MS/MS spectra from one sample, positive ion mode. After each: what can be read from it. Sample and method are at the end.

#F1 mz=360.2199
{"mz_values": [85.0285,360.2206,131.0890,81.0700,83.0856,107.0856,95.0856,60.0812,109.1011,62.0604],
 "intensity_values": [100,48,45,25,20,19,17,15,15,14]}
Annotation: Ranked ion formulas (unconfirmed): C18H34NO4S+, score 0.84. Top candidate: [M+H]+ of C18H33NO4S. Under C18H34NO4S+: assigned ions: 131.0890 C7H15S+, 109.1011 C8H13+, 107.0856 C8H11+, 95.0856 C7H11+, 85.0285 C4H5O2+, 83.0856 C6H11+, 81.0700 C6H9+, 62.0604 C2H8NO+, 60.0812 C3H10N+. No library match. tR 4.2 min.

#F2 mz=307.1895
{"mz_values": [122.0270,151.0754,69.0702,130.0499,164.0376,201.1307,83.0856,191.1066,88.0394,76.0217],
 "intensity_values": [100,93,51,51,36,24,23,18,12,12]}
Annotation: C18H27O4+; most likely C18H26O4 as [M+H]+. No structure assigned. Some main peaks are unassigned, so the spectrum may be mixed. tR 4.3 min.

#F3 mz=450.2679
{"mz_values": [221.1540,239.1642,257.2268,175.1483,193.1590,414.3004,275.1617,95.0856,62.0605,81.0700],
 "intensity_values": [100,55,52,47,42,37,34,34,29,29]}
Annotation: By mass alone: 95.0856 C7H11+, 81.0700 C6H9+, 62.0605 C2H8NO+. Ranked ion formulas (unconfirmed): C25H40NO4S+, score 0.18; C21H40NO9+, score 0.10. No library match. tR 4.5 min.

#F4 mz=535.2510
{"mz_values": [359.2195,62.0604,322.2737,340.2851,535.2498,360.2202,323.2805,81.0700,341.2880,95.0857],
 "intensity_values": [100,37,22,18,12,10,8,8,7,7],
 "annotation": ["C20H32NaO4+","","","","C26H40NaO10+ (precursor)","","","C6H9+","","C7H11+"]}
Annotation: C26H40NaO10+; most likely C26H40O10 as [M+Na]+. No structure assigned. tR 4.5 min.

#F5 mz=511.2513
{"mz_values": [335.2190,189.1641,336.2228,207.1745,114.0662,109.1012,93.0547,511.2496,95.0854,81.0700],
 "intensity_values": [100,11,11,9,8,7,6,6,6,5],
 "annotation": ["C18H32NaO4+","C14H21+","","C14H23O+","","C8H13+","C3H9O3+","C24H40NaO10+ (precursor)","C7H11+","C6H9+"]}
Annotation: Tentative composition C24H40NaO10+. tR 4.7 min.

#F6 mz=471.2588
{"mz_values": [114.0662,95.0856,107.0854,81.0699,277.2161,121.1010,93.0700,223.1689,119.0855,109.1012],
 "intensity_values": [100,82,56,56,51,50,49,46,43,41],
 "annotation": ["","C7H11+","C8H11+","C6H9+","C18H29O2+","C9H13+","C7H9+","C14H23O2+","C9H11+","C8H13+"]}
Annotation: The ion is C24H39O9+. tR 4.7 min.

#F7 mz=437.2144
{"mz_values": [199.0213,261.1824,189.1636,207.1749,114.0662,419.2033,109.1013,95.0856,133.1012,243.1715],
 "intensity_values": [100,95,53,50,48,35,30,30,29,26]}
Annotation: Precursor loses H2O to 419.2033, C6H8O6 to 261.1824. Ranked ion formulas (unconfirmed): C19H29N6O6+, score 0.51. Top candidate: [M+H]+ of C19H28N6O6. Under C19H29N6O6+: main product ions: 419.2033 C19H27N6O5+, 261.1824 C13H21N6+, 207.1749 C14H23O+, 189.1636 C14H21+, 133.1012 C10H13+, 114.0662 C4H8N3O+, 109.1013 C8H13+, 95.0856 C7H11+. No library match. tR 4.7 min.

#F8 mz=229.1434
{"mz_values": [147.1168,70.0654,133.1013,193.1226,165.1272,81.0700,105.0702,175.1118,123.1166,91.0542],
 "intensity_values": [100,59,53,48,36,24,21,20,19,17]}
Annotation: Precursor loses 2 H2O to 193.1226, 3 H2O to 175.1118, CH2O2 + H2O to 165.1272. By mass alone: 165.1272 C11H17O+, 123.1166 C9H15+, 81.0700 C6H9+, 70.0654 C4H8N+. No confident formula. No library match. tR 4.9 min.

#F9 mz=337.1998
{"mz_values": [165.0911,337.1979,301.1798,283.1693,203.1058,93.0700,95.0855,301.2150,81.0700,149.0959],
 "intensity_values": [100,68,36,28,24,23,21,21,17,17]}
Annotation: Precursor loses 2 H2O to 301.1798, 3 H2O to 283.1693. Ranked ion formulas (unconfirmed): C19H29O5+, score 0.85. Under C19H29O5+: fragment formulas: 301.1798 C19H25O3+, 283.1693 C19H23O2+, 203.1058 C13H15O2+, 165.0911 C10H13O2+, 149.0959 C10H13O+, 95.0855 C7H11+, 93.0700 C7H9+, 81.0700 C6H9+. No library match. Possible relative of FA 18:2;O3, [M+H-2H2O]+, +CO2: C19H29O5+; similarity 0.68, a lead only. tR 4.9 min.

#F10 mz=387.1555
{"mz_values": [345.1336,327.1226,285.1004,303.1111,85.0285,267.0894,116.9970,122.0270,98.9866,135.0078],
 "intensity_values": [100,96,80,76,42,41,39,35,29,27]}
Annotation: By mass alone: 85.0285 C4H5O2+. Ranked ion formulas (unconfirmed): C20H23N2O6+, score 0.23. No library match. tR 4.9 min.

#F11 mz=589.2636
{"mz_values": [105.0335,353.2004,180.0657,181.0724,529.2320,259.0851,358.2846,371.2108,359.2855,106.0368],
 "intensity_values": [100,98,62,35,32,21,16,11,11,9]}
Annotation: No confident formula. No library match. tR 4.9 min.

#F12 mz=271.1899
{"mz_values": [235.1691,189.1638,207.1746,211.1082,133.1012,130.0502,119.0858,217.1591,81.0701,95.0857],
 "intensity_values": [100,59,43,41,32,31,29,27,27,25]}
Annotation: Precursor loses 2 H2O to 235.1691, 3 H2O to 217.1591, CH2O2 + H2O to 207.1746. By mass alone: 95.0857 C7H11+, 81.0701 C6H9+. No confident formula. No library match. tR 5.0 min.

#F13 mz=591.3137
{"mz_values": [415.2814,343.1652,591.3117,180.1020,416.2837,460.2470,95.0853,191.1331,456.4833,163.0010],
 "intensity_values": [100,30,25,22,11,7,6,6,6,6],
 "annotation": ["C24H40NaO4+","","C30H48NaO10+ (precursor)","","","","C7H11+","","","C6H4NaO4+"]}
Annotation: Tentatively deoxycholic acid 3-glucuronide, CC(CCC(=O)O)C1CCC2C3CCC4CC(OC5OC(C(=O)O)C(O)C(O)C5O)CCC4(C)C3CC(O)C12C or a related isomer (C30H48O10, [M+Na]+). tR 5.0 min.

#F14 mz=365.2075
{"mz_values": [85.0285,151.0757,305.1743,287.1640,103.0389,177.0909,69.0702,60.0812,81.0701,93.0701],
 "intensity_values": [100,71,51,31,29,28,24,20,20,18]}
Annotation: By mass alone: 151.0757 C9H11O2+, 103.0389 C4H7O3+, 93.0701 C7H9+, 85.0285 C4H5O2+, 81.0701 C6H9+, 69.0702 C5H9+, 60.0812 C3H10N+. Ranked ion formulas (unconfirmed): C19H29N2O5+, score 0.40. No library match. tR 5.0 min.

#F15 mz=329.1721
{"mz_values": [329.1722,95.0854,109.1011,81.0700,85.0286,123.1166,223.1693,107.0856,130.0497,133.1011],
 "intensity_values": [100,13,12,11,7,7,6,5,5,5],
 "annotation": ["C18H26NaO4+ (precursor)","C7H11+","C8H13+","C6H9+","C4H5O2+","C9H15+","C14H23O2+","C8H11+","","C10H13+"]}
Annotation: Tentative composition C18H26NaO4+. tR 5.1 min.

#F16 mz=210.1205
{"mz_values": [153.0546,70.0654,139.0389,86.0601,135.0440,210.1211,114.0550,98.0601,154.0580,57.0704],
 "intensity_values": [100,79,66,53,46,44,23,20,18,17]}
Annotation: By mass alone: 114.0550 C5H8NO2+, 98.0601 C5H8NO+, 86.0601 C4H8NO+, 70.0654 C4H8N+, 57.0704 C4H9+. No confident formula. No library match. tR 5.2 min.

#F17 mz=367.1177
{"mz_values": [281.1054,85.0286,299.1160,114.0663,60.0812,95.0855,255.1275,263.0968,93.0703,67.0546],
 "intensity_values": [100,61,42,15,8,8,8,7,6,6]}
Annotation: By mass alone: 114.0663 C4H8N3O+, 95.0855 C7H11+, 93.0703 C7H9+, 85.0286 C4H5O2+, 67.0546 C5H7+, 60.0812 C3H10N+. No confident formula. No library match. tR 5.2 min.

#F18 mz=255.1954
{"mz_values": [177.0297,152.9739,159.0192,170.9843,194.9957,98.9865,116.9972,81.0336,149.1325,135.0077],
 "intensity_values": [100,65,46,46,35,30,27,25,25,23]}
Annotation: C15H27O3+; most likely C15H26O3 as [M+H]+. No structure assigned. Some main peaks are unassigned, so the spectrum may be mixed. tR 5.2 min.

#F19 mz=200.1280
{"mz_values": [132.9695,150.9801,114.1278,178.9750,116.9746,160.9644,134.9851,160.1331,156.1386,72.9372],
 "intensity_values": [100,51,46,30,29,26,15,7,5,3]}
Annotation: The ion is C10H18NO3+. Some main peaks are unassigned, so the spectrum may be mixed. tR 5.2 min.

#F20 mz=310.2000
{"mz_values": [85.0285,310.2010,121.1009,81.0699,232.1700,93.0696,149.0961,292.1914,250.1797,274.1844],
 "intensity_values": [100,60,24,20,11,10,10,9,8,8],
 "annotation": ["C4H5O2+","C17H28NO4+ (precursor)","C9H13+","C6H9+","C15H22NO+","C7H9+","C10H13O+","C17H26NO3+","C15H24NO2+",""]}
Annotation: Tentative composition C17H28NO4+. Class: Fatty Acyls. tR 5.2 min.

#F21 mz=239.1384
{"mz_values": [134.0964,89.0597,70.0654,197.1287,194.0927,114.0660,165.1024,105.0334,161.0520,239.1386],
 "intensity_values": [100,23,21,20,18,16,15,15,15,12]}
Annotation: Precursor loses C2H2O to 197.1287. By mass alone: 165.1024 C9H13N2O+, 134.0964 C9H12N+, 89.0597 C4H9O2+, 70.0654 C4H8N+. Ranked ion formulas (unconfirmed): C12H19N2O3+, score 0.11. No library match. tR 5.3 min.

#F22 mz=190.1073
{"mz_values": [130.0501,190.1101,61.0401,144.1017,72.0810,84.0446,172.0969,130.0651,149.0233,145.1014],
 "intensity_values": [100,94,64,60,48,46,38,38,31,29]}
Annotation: Precursor loses H2O to 172.0969, CH2O2 to 144.1017. By mass alone: 172.0969 C8H14NO3+, 144.1017 C7H14NO2+, 130.0501 C5H8NO3+, 84.0446 C4H6NO+, 72.0810 C4H10N+. No confident formula. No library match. tR 5.3 min.

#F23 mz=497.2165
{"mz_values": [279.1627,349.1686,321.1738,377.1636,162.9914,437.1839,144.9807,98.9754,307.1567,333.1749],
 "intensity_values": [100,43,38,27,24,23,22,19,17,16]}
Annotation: No confident formula. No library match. tR 5.3 min.

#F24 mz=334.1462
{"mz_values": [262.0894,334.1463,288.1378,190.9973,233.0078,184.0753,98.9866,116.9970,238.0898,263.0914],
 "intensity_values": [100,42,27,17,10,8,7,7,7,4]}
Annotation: Ranked ion formulas (unconfirmed): C18H24NO3S+, score 0.17. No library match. tR 5.3 min.

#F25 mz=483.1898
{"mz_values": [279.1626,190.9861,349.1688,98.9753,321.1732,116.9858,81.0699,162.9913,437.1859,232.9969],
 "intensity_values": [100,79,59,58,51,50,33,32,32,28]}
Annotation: Precursor loses CH2O2 to 437.1859. By mass alone: 81.0699 C6H9+. No confident formula. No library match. tR 5.3 min.

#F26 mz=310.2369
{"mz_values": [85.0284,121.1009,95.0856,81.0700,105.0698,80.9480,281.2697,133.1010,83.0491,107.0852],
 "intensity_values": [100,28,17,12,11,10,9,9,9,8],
 "annotation": ["C4H5O2+","C9H13+","C7H11+","C6H9+","C8H9+","","","C10H13+","C5H7O+","C8H11+"]}
Annotation: Tentative composition C18H32NO3+. tR 5.4 min.

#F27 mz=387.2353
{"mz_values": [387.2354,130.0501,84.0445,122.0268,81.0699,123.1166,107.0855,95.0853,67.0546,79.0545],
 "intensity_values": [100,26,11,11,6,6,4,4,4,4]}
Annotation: By mass alone: 130.0501 C5H8NO3+, 123.1166 C9H15+, 107.0855 C8H11+, 95.0853 C7H11+, 84.0445 C4H6NO+, 81.0699 C6H9+, 79.0545 C6H7+, 67.0546 C5H7+. No confident formula. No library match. tR 5.5 min.

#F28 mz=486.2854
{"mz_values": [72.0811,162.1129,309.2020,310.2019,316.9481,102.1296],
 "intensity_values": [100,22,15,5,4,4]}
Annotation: By mass alone: 162.1129 C7H16NO3+, 72.0811 C4H10N+. No confident formula. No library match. tR 5.5 min.

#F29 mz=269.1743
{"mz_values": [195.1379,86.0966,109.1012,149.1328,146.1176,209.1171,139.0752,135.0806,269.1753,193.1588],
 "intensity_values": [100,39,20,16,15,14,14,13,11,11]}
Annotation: By mass alone: 149.1328 C11H17+, 146.1176 C7H16NO2+, 135.0806 C9H11O+, 109.1012 C8H13+, 86.0966 C5H12N+. No confident formula. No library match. tR 5.5 min.

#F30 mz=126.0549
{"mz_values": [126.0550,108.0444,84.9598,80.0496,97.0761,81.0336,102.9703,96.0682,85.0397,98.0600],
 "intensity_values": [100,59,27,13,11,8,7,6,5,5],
 "annotation": ["C6H8NO2+ (precursor)","C6H6NO+","","C5H6N+","","C5H5O+","","","","C5H8NO+"]}
Annotation: C6H8NO2+; most likely C6H7NO2 as [M+H]+. No structure assigned. tR 5.6 min.

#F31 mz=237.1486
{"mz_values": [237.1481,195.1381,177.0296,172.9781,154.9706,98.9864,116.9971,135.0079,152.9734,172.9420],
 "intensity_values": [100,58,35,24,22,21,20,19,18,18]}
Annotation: Tentative composition C14H21O3+. The call may need more than this one scan. Some main peaks are unassigned, so the spectrum may be mixed. tR 6.0 min.

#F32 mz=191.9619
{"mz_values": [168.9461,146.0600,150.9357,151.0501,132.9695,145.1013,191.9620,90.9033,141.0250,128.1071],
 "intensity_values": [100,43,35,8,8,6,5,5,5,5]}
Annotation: Reads as iron adduct ion (FeC3H7N3OCl+). tR 6.3 min.

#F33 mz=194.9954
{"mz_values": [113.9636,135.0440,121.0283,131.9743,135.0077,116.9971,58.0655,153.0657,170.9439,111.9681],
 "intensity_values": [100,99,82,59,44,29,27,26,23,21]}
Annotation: No confident formula. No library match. tR 6.5 min.

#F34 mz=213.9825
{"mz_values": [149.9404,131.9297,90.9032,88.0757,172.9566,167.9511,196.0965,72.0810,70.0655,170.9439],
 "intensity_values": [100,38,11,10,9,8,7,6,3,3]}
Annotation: Reads as inorganic or metal-containing ion. tR 6.9 min.

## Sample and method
Organism or sample type: Homo sapiens
MS platform: Q Exactive
Preparation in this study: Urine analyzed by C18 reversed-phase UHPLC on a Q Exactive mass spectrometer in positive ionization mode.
Method: C18 RP-UHPLC positive mode, Q Exactive
Material: urine
Clinical group: type 1 diabetes
Study: SEED Grants - - Urine
Keywords: GNPS, Urine, SEED Grants, Metabolomics
